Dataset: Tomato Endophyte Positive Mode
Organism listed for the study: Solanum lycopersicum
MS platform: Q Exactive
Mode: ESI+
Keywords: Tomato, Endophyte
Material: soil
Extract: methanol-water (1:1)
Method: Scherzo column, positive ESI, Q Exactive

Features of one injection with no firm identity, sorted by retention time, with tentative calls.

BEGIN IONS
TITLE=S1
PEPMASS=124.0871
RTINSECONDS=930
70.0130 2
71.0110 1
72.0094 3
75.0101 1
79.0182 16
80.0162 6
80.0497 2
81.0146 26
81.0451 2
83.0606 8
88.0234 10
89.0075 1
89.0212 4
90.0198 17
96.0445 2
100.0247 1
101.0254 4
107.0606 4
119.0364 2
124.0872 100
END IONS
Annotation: Ion C6H10N3+, likely [M+H]+ of C6H9N3; structure open.

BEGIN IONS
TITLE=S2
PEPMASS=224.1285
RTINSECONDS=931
79.0545 16 C6H7+
88.9524 2
91.0544 15 C7H7+
93.0701 55 C7H9+
95.0493 6 C6H7O+
97.0079 2
102.9483 3
114.9484 4
119.0494 11 C8H7O+
121.0650 24 C8H9O+
131.9746 2
132.0808 2 C9H10N+ (C3H8O3 lost)
132.9589 14
137.9645 5
141.9591 2
153.9594 2
155.9750 39
156.9831 8
159.9464 2
159.9697 2
165.0550 47 C9H9O3+ (C3H9N lost)
174.9935 6
177.9568 24
178.0864 5 C10H12NO2+ (C2H6O lost)
178.9915 2
200.9726 22
206.0817 2
224.1289 100 C12H18NO3+ (precursor)
END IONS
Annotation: Tentative composition C12H18NO3+.

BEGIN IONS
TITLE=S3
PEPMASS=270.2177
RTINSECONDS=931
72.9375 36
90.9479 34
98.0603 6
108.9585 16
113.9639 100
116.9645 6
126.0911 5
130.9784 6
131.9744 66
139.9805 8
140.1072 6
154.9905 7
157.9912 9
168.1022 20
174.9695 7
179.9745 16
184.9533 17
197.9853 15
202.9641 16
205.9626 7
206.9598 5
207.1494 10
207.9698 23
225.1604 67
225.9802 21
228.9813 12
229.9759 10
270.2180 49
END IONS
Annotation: Tentative composition C14H28N3O2+. Some main peaks are unassigned, so the spectrum may be mixed.

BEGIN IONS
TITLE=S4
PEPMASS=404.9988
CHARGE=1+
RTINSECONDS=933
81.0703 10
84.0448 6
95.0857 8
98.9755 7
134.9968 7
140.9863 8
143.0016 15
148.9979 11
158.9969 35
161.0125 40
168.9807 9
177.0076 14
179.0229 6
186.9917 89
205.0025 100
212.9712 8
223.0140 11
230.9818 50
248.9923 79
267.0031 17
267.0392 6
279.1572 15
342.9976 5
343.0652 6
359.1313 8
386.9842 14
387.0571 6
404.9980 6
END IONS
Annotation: Candidate ion formulas, none certain: C15H11NaO10P+ 0.71. The first would be C15H11O10P as [M+Na]+. Assuming C15H11NaO10P+: peaks explained: 342.9976 C14H9NaO7P+, 248.9923 C9H7NaO5P+, 230.9818 C9H5NaO4P+, 205.0025 C8H7NaO3P+. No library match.

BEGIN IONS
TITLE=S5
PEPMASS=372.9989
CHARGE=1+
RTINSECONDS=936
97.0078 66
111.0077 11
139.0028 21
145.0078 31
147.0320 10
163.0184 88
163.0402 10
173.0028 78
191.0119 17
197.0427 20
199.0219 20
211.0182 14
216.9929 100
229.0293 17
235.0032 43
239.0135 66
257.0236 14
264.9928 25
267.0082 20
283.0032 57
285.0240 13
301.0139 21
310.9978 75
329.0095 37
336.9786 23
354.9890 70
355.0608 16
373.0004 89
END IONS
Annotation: Likely metal adduct ion.

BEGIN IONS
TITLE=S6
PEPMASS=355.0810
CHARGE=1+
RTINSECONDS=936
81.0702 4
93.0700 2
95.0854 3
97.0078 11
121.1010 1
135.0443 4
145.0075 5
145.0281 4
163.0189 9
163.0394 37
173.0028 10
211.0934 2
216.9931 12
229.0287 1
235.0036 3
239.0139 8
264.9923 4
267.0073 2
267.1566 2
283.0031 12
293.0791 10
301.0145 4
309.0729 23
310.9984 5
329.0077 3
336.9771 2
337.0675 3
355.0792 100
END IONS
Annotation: Low-mass fragments fit 95.0854 C7H11+, 93.0700 C7H9+, 81.0702 C6H9+. Formula: undetermined. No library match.

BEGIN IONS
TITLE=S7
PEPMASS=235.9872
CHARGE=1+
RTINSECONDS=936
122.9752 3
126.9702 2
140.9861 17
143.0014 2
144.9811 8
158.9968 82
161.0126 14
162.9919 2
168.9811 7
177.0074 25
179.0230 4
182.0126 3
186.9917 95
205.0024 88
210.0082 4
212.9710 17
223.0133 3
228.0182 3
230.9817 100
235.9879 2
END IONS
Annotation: Likely metal adduct ion.

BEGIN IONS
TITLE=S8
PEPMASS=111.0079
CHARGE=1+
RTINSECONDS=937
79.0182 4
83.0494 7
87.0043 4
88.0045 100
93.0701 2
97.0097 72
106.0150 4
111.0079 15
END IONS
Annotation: Tentative composition C5H3O3+. May be an in-source fragment. Some main peaks are unassigned, so the spectrum may be mixed.

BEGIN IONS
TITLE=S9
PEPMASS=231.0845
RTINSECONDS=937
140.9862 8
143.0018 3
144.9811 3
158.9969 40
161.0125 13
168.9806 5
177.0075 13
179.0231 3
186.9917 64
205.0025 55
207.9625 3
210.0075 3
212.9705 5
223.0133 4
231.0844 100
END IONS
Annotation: Likely inorganic or metal-containing ion. A better scan would help confirm this.

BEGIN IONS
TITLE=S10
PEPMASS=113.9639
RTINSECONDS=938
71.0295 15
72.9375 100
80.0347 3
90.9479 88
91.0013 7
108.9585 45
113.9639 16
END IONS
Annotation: Likely iron adduct ion: FeC2H4NO+.

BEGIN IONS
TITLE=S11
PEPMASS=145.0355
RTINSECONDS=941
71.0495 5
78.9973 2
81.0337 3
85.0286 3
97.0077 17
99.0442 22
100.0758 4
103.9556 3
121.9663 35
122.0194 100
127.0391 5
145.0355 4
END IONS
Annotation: Low-mass fragments fit 99.0442 C5H7O2+, 71.0495 C4H7O+. Formula: undetermined. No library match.

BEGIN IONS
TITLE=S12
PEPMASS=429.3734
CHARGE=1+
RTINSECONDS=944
71.0859 34 C5H11+
81.0701 36 C6H9+
83.0858 30 C6H11+
85.1013 22 C6H13+
95.0857 59 C7H11+
107.0857 27 C8H11+
109.1012 29 C8H13+
119.0858 21 C9H11+
121.1008 22 C9H13+
133.1010 25 C10H13+
135.1168 20 C10H15+
145.1014 27 C11H13+
149.0964 25 C10H13O+
158.9966 28
159.1172 25 C12H15+
163.1123 25 C11H15O+
165.0914 77 C10H13O2+
175.1120 38 C12H15O+
186.9916 87
187.9951 45
205.0023 92
206.0056 39
230.9817 34
231.9846 27
248.9923 59
249.9956 46
411.3629 77 C29H47O+ (H2O lost)
429.3728 100 C29H49O2+ (precursor)
END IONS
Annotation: Ion C29H49O2+, likely [M+H]+ of C29H48O2; structure open. Likely class: Steroids and steroid derivatives.
Chance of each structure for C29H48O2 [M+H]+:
- CCC(CCC(C)C1CCC2C3C(=O)C=C4CC(O)CCC4(C)C3CCC12C)C(C)C 0.12
- Stigmastane-3,6-dione, CCC(CCC(C)C1CCC2C3CC(=O)C4CC(=O)CCC4(C)C3CCC12C)C(C)C 0.10
- other 0.78

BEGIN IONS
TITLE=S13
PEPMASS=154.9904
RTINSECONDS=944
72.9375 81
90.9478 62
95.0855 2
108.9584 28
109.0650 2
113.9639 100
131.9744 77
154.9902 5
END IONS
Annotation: Likely inorganic or metal-containing ion.

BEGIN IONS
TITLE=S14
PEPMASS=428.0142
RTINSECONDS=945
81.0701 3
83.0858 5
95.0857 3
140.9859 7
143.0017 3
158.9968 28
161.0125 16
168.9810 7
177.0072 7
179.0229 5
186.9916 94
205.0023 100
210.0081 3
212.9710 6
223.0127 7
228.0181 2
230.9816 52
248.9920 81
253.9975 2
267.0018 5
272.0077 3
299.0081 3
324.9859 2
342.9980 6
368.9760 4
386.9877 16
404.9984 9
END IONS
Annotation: Low-mass fragments fit 83.0858 C6H11+. Candidate ion formulas, none certain: C12H16NO12P2+ 0.20; C18H12ClNNaO8+ 0.11. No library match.

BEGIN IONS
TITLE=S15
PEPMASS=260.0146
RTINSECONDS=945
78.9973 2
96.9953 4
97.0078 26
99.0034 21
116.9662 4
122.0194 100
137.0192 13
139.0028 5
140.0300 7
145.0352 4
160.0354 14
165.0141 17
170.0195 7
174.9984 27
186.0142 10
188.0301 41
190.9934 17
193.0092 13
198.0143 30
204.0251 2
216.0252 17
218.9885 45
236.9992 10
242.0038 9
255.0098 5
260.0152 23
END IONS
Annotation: Neutral losses: CO2 to 216.0252. Candidate ion formulas, none certain: C7H6N3O8+ 0.56; C9H11NO4PS+ 0.09. The first would be C7H5N3O8 as [M+H]+. Assuming C7H6N3O8+: main product ions: 242.0038 C7H4N3O7+, 218.9885 C5H3N2O8+, 216.0252 C6H6N3O6+, 198.0143 C6H4N3O5+, 193.0092 C4H5N2O7+, 190.9934 C4H3N2O7+, 188.0301 C5H6N3O5+, 186.0142 C5H4N3O5+, 174.9984 C4H3N2O6+, 170.0195 C5H4N3O4+, 160.0354 C4H6N3O4+. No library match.
